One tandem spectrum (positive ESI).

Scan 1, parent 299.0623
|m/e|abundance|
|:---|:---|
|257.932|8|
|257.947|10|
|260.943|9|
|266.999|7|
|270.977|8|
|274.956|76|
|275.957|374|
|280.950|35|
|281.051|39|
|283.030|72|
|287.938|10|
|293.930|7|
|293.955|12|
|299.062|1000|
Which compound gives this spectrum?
Likely inorganic or metal-containing ion. Eluted at 40 s.

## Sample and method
Listed for the study as a whole: Synechococcus, environmental samples
MS platform: Orbitrap QExactive HF
Preparation in this study: Solid-phase extracted DOM and algal extracts, reversed-phase LC, Orbitrap Q Exactive HF, positive mode MS2.
Sample metadata: material: mixture of algal extract and marine DOM
Study: DOM Interlab-LCMS 2021 - lab15
Tags: DOM, Interlab Study
